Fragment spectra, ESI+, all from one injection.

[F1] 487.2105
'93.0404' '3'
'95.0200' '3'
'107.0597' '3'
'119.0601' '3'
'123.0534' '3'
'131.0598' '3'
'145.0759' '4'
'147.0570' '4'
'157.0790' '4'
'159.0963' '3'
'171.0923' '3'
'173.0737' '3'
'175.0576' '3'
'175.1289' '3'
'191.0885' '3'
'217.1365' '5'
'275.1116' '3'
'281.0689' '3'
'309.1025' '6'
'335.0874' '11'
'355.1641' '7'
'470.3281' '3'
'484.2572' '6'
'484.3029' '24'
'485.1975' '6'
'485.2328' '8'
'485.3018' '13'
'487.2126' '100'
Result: Low-mass fragments fit 119.0601 C7H7N2+. No confident formula. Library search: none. RT 3.0 min.

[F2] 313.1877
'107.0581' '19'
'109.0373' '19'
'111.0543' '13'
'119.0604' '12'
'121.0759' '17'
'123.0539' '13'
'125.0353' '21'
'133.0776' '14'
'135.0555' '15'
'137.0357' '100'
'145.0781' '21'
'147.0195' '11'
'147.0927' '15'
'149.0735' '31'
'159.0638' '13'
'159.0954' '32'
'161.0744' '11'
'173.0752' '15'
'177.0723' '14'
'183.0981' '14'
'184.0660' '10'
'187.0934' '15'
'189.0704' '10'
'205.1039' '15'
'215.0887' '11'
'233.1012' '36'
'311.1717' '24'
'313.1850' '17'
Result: Low-mass fragments fit 121.0759 C7H9N2+, 119.0604 C7H7N2+. No confident formula. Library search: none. RT 3.1 min.

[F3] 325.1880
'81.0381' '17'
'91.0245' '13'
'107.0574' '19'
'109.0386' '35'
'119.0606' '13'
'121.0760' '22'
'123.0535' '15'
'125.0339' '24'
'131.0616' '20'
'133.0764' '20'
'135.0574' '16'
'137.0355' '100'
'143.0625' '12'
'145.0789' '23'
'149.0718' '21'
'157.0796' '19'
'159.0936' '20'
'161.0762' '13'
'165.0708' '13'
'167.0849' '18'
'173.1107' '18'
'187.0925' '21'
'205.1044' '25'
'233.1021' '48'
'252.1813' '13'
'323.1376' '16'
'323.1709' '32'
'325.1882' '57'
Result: Low-mass fragments fit 121.0760 C7H9N2+, 119.0606 C7H7N2+. No confident formula. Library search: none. RT 3.1 min.

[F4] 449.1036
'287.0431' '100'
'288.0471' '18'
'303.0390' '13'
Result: No confident formula. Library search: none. RT 3.1 min.

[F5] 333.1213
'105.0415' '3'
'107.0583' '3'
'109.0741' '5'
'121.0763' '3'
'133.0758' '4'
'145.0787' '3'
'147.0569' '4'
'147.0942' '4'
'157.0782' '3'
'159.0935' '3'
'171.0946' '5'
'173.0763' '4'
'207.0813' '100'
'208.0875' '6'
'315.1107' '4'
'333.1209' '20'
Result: Formula candidates: C13H22N2O6P+, score 0.53. Top candidate: [M+H]+ of C13H21N2O6P. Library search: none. RT 3.1 min.

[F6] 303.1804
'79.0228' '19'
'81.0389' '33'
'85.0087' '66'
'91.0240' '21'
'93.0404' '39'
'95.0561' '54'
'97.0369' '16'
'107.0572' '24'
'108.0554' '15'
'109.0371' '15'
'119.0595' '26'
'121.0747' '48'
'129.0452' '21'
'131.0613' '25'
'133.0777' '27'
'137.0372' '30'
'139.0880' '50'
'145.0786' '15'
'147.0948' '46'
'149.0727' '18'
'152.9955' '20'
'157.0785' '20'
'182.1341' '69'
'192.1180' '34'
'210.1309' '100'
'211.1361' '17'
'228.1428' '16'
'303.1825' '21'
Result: Low-mass fragments fit 129.0452 C8H5N2+, 108.0554 C5H6N3+. No confident formula. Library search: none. RT 3.1 min.

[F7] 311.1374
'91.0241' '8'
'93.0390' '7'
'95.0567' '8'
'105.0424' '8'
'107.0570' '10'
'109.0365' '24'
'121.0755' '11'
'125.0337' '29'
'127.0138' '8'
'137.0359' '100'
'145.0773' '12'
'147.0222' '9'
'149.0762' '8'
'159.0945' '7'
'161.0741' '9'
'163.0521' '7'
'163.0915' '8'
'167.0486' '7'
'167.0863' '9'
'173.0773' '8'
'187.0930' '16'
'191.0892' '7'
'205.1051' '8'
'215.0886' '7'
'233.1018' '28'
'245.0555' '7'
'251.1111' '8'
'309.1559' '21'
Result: Low-mass fragments fit 121.0755 C7H9N2+. No confident formula. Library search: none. RT 3.1 min.

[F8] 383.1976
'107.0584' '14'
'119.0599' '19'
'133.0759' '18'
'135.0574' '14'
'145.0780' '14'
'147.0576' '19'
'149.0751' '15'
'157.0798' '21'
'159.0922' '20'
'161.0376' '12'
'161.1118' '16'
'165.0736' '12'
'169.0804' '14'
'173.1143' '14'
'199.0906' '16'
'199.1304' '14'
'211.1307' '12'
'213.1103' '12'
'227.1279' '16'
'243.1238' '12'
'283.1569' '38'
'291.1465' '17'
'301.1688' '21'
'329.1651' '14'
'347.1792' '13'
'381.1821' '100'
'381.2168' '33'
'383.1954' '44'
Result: Losses from the precursor: 3 H2O to 329.1651. Tentative composition C22H27N2O4+. RT 3.2 min.

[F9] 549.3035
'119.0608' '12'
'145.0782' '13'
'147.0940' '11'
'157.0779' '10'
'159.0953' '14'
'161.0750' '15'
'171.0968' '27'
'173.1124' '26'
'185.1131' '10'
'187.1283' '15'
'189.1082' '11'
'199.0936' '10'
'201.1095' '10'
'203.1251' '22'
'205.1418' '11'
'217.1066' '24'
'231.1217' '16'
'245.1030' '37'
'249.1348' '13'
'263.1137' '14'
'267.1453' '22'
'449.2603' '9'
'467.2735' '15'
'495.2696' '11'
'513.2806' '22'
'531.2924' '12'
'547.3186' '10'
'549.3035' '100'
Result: Losses from the precursor: H2O to 531.2924, 2 H2O to 513.2806, 3 H2O to 495.2696. Low-mass fragments fit 119.0608 C7H7N2+. No confident formula. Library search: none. RT 3.2 min.

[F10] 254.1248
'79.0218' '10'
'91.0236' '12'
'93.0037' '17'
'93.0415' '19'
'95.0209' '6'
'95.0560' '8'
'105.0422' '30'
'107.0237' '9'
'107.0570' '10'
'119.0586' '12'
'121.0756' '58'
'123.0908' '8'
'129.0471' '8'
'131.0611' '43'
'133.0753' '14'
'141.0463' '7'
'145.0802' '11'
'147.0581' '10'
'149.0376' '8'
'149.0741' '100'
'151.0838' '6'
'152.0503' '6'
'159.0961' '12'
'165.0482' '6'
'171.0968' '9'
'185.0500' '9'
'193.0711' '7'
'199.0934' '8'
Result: Low-mass fragments fit 121.0756 C7H9N2+, 107.0237 C5H3N2O+. No confident formula. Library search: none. RT 3.3 min.

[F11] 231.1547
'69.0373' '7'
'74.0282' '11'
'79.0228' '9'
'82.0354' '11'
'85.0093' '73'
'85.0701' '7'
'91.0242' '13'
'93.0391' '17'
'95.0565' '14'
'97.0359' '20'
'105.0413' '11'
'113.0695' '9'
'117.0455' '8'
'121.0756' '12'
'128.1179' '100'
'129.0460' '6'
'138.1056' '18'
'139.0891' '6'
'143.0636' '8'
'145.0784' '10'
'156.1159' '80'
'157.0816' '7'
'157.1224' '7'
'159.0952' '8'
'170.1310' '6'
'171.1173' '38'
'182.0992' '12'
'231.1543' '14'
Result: Low-mass fragments fit 128.1179 C6H14N3+. No confident formula. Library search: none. RT 3.3 min.

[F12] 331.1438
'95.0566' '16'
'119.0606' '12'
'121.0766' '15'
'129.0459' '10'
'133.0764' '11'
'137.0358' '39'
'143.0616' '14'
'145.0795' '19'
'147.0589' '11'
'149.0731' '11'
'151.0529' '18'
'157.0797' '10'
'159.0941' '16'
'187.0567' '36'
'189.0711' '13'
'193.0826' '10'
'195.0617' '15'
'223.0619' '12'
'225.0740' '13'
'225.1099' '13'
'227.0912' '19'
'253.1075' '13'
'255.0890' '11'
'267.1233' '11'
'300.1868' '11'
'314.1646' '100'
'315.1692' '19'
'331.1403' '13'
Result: Low-mass fragments fit 119.0606 C7H7N2+. No confident formula. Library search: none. RT 3.3 min.

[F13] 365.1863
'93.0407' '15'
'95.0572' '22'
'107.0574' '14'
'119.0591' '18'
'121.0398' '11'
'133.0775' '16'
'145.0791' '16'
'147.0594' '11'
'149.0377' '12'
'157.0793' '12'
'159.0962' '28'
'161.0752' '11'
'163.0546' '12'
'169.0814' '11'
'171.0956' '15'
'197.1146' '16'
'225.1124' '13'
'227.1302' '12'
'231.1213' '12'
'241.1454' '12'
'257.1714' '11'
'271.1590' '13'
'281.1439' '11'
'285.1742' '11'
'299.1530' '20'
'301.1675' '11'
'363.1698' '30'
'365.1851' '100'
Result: Tentative composition C22H25N2O3+. A better scan would help confirm this. RT 3.3 min.

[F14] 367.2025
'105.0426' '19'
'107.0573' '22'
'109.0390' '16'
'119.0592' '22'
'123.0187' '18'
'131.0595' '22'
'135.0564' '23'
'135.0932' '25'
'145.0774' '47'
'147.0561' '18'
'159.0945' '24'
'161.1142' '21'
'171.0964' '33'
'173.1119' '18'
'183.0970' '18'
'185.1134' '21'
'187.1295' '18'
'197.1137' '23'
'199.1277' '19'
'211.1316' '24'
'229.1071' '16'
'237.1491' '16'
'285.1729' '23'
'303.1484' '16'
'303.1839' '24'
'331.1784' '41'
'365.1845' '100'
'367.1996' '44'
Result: Ion C22H27N2O3+, likely [M+H]+ of C22H26N2O3; structure open. RT 3.4 min.

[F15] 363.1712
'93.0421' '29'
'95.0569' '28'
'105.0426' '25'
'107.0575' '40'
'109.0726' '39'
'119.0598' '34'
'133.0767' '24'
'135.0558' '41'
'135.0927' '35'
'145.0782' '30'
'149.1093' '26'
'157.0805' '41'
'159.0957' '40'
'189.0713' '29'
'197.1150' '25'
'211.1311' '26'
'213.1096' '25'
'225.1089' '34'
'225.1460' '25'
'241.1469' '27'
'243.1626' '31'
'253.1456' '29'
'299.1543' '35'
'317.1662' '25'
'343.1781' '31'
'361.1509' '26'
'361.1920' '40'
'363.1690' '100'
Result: Losses from the precursor: CH2O2 to 317.1662, CH2O2 + H2O to 299.1543. Tentative composition C22H23N2O3+. RT 3.4 min.

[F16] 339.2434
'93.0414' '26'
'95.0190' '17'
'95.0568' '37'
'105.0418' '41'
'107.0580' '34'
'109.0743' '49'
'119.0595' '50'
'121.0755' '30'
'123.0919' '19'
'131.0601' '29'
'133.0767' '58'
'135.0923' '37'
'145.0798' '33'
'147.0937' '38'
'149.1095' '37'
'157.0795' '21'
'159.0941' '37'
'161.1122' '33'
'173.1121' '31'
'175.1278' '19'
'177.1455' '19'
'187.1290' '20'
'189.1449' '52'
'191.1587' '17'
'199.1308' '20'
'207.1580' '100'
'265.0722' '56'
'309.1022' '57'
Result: Low-mass fragments fit 131.0601 C8H7N2+, 123.0919 C7H11N2+. No confident formula. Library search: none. RT 3.4 min.

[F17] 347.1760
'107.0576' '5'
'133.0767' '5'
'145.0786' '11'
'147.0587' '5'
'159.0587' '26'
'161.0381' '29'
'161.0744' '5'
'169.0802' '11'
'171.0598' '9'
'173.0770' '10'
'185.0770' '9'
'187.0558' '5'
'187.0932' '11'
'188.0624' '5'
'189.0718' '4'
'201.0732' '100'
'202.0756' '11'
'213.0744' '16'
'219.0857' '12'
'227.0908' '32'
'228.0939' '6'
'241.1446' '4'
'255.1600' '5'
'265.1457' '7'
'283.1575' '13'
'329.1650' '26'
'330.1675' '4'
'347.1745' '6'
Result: Losses from the precursor: H2O to 329.1650. Tentative composition C22H23N2O2+. Another ion of the same compound would help confirm this. Much of the strong signal is not assigned to this ion. RT 3.6 min.

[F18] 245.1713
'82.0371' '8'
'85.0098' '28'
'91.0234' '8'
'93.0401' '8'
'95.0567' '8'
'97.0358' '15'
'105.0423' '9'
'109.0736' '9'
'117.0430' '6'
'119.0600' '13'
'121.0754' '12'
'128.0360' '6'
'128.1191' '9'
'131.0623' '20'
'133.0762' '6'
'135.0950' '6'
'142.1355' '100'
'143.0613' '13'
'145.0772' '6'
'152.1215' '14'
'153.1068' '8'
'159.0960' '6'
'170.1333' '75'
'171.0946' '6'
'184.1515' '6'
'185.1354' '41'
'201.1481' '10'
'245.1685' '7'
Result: No confident formula. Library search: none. RT 3.6 min.

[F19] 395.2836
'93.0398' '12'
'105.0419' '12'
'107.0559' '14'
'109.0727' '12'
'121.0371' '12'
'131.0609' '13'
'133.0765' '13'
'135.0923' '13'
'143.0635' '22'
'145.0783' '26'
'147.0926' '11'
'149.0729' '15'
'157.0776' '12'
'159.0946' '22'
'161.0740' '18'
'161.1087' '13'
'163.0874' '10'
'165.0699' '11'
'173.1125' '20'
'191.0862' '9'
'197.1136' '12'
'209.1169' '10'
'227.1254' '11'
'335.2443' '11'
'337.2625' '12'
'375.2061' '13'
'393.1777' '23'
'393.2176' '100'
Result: No confident formula. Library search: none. RT 3.6 min.

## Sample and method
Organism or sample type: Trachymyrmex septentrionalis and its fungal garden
Acquired on: impact HD
Extract: dichloromethane:methanol 2:1
Material: fungus garden
Latitude and longitude as deposited: 39.92 N, 74.52 W
Data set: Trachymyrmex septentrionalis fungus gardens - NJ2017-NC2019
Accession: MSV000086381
